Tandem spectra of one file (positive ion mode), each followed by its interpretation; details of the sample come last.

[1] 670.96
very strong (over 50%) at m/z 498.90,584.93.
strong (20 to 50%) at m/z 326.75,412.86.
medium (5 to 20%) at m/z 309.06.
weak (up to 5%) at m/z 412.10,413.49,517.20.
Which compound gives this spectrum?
Likely inorganic or metal-containing ion. It comes off at 11.1 min.

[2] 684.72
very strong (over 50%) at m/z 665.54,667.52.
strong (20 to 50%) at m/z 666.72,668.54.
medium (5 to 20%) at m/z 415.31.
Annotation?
Likely inorganic or metal-containing ion. It comes off at 20.5 min.

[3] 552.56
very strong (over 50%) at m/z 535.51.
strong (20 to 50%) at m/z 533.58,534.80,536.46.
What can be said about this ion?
Likely inorganic or metal-containing ion. It comes off at 11.0 min.

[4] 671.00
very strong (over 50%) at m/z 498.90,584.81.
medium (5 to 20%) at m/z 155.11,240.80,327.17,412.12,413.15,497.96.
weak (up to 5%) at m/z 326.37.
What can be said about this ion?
Likely inorganic or metal-containing ion. It comes off at 12.0 min.

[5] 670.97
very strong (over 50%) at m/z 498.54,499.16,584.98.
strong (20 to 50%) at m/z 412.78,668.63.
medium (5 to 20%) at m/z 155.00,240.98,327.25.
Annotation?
Likely inorganic or metal-containing ion. It comes off at 11.9 min.

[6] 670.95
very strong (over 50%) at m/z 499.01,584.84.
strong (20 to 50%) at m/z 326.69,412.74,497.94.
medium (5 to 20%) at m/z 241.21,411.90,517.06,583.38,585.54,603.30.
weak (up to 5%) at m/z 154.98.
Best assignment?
Likely inorganic or metal-containing ion. It comes off at 11.6 min.

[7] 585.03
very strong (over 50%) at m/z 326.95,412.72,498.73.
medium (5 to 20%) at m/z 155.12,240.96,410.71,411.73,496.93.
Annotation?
Likely inorganic or metal-containing ion. It comes off at 11.1 min.

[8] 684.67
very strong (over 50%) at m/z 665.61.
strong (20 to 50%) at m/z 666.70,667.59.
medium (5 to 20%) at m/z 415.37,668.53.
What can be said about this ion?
Likely inorganic or metal-containing ion. It comes off at 20.6 min.

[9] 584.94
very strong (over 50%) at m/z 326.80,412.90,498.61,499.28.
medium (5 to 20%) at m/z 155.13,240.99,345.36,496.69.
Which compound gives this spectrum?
Likely inorganic or metal-containing ion. It comes off at 11.0 min.

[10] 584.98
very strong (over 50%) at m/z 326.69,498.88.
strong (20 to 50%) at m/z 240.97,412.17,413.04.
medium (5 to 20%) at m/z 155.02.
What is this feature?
Likely inorganic or metal-containing ion. It comes off at 11.9 min.

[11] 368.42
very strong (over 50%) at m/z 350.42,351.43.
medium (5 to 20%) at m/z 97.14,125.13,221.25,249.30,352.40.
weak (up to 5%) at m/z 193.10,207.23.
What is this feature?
Best ion formula, uncertain: C25H54N+. It comes off at 15.0 min.

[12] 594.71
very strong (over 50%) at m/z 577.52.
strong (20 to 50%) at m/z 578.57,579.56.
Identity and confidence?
Likely inorganic or metal-containing ion. It comes off at 14.5 min.

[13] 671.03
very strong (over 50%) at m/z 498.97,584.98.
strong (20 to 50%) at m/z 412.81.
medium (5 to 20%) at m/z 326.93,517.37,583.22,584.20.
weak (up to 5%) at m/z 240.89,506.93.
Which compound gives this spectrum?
Likely inorganic or metal-containing ion. It comes off at 13.0 min.

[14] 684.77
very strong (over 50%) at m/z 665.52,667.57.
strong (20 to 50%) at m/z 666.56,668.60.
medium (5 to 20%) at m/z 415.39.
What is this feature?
Likely inorganic or metal-containing ion. It comes off at 20.6 min.

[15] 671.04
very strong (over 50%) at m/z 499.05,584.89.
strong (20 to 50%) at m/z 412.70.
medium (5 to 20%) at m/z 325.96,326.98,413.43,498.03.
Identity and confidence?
Likely inorganic or metal-containing ion. It comes off at 11.8 min.

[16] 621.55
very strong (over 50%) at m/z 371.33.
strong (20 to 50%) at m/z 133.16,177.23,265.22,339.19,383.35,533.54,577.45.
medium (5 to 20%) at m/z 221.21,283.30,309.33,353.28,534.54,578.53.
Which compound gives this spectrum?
Best ion formula, uncertain: C39H73O5+. It comes off at 19.1 min.

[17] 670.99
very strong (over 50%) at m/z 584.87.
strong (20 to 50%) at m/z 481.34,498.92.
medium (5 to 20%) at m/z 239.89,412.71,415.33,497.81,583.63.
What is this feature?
Likely inorganic or metal-containing ion. It comes off at 12.5 min.

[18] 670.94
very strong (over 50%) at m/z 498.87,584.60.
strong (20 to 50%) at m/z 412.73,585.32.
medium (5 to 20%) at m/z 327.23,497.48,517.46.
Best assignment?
Likely inorganic or metal-containing ion. It comes off at 12.4 min.

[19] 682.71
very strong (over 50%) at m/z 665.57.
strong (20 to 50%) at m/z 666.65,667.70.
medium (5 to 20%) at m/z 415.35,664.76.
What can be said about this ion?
Likely inorganic or metal-containing ion. It comes off at 20.5 min.

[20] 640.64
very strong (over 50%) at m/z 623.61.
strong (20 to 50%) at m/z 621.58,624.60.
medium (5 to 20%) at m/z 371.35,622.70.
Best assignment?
Likely inorganic or metal-containing ion. It comes off at 19.0 min.

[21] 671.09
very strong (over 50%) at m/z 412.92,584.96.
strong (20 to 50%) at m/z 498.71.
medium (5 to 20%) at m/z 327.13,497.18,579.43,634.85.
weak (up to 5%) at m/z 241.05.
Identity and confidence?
Likely inorganic or metal-containing ion. It comes off at 12.2 min.

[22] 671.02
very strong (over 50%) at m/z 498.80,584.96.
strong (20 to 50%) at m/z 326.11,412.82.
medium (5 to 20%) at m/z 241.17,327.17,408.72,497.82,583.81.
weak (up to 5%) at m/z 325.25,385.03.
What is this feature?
Likely inorganic or metal-containing ion. It comes off at 11.9 min.

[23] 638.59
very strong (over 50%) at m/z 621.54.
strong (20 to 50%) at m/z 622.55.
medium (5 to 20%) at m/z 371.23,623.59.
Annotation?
Likely inorganic or metal-containing ion. It comes off at 19.2 min.

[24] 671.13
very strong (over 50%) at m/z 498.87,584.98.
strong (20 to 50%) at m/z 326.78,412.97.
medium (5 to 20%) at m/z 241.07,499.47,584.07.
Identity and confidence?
Likely inorganic or metal-containing ion. It comes off at 11.0 min.

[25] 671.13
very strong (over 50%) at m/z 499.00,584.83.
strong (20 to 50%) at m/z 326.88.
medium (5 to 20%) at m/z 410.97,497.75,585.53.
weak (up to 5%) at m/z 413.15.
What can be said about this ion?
Likely inorganic or metal-containing ion. It comes off at 12.4 min.

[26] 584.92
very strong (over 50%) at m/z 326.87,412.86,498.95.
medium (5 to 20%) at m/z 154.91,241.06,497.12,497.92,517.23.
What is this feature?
Likely inorganic or metal-containing ion. It comes off at 11.8 min.

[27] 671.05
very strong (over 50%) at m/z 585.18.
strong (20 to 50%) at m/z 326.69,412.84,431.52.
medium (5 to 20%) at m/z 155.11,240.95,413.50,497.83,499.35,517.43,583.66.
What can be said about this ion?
Likely inorganic or metal-containing ion. It comes off at 12.4 min.

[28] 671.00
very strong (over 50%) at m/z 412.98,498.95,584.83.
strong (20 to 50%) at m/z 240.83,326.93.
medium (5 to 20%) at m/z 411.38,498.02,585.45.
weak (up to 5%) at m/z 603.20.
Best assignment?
Likely inorganic or metal-containing ion. It comes off at 11.1 min.

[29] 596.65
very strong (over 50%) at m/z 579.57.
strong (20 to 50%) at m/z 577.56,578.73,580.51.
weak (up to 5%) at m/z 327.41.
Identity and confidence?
Likely inorganic or metal-containing ion. It comes off at 14.6 min.

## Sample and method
Organism or sample type: Natrarchaeobius chitinivorans
Instrument: LTQ XL
Material: archaeal biomass lipid extract
Setting: hypersaline lake isolate
Project: Lipidome of archaea From Hypersaline Lakes2
